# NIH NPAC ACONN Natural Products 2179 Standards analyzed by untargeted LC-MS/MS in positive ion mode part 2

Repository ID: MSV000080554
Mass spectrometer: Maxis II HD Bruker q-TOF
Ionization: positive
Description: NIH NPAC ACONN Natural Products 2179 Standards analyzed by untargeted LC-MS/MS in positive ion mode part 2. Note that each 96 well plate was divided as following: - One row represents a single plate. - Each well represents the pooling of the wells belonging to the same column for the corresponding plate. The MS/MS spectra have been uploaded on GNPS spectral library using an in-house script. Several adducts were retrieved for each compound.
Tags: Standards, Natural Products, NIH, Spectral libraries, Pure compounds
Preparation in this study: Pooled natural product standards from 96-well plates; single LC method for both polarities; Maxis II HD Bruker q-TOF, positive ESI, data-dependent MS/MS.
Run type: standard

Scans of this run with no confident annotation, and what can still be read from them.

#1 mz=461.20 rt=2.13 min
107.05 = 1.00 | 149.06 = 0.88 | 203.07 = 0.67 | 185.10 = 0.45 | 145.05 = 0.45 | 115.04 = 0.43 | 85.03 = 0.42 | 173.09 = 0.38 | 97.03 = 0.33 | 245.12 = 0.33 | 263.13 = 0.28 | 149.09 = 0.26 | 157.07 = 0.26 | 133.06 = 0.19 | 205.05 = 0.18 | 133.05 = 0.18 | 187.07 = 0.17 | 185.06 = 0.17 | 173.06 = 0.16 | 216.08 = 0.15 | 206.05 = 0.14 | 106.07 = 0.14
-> Likely CC(CCc1ccc(O)cc1)OC1OC(COC2OCC(O)(CO)C2O)C(O)C(O)C1O or a close isomer (C21H32O11, [M+H]+). Confidence 0.72.
Ranked candidates for C21H32O11 [M+H]+: 6% CC(CCc1ccc(O)cc1)OC1OC(COC2OCC(O)(CO)C2O)C(O)C(O)C1O | 6% CC(CCc1ccc(O)cc1)OC1OC(COC2OCC(O)C(O)C2O)C(O)C(O)C1O | 5% CC(O)CCc1ccc(OC2OC(COC3OC(CO)C(O)C3O)C(O)C(O)C2O)cc1 | 4% CC(CCc1ccc(O)cc1)OC1OC(COC2OC(CO)C(O)C2O)C(O)C(O)C1O | 79% none of these

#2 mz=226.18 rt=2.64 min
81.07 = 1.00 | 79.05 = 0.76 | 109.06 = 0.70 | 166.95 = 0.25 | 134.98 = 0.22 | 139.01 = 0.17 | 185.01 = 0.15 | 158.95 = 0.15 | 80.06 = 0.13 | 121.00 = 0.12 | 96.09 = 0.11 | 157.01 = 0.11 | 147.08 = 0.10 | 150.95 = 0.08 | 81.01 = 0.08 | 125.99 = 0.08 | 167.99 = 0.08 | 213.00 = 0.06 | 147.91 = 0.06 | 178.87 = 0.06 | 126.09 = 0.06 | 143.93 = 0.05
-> Best ion formula, uncertain: C13H24NO2+. Confidence 0.73.

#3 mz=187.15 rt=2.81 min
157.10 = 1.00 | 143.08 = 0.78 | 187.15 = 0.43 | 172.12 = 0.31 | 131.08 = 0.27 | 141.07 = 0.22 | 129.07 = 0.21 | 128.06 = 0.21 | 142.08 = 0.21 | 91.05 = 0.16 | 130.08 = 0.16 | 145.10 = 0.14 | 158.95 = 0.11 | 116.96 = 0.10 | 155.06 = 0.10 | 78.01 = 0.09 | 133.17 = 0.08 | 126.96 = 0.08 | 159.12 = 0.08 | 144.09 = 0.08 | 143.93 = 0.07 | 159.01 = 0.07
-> Best ion formula, uncertain: C14H19+. Confidence 0.58.

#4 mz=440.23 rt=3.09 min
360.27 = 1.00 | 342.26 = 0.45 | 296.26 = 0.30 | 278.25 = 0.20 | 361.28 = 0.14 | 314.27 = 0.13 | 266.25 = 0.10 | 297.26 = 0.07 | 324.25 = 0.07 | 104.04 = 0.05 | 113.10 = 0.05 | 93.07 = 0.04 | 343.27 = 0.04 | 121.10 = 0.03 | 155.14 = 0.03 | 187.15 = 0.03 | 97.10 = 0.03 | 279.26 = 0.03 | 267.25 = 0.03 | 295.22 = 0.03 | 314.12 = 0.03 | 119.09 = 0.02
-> Likely CCCCCCC(=O)CCCCCCCCC(OS(=O)(=O)O)C(N)(CO)C(=O)O (C19H37NO8S, [M+H]+). Confidence 0.72.
Ranked candidates for C19H37NO8S [M+H]+: 72% CCCCCCC(=O)CCCCCCCCC(OS(=O)(=O)O)C(N)(CO)C(=O)O | 28% none of these

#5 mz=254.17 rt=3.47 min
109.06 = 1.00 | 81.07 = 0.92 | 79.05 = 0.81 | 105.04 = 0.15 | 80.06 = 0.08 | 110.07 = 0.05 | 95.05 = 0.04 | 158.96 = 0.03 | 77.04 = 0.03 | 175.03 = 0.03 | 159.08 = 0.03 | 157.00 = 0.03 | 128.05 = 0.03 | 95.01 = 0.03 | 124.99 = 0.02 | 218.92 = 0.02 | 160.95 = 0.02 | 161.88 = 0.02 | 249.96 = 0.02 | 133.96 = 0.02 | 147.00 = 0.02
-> Best ion formula, uncertain: C14H24NO3+. Confidence 0.86.

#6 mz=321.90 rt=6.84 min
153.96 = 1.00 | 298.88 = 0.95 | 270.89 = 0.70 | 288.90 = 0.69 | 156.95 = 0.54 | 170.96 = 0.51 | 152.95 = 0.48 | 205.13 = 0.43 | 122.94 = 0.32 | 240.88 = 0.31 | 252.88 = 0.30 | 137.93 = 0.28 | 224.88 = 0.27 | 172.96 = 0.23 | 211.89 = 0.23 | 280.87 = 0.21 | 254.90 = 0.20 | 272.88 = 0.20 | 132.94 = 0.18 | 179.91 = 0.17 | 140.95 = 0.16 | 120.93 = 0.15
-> Likely inorganic or metal-containing ion. A better scan would help confirm this. Confidence 0.61.

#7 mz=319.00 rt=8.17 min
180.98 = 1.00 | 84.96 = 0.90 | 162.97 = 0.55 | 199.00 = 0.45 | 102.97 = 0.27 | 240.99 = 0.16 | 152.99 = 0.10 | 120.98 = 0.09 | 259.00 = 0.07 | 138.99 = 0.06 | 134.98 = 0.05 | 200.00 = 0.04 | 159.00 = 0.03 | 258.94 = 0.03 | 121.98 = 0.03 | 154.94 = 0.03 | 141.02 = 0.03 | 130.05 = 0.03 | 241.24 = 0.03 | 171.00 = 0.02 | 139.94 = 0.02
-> Likely inorganic or metal-containing ion. Confidence 0.80.
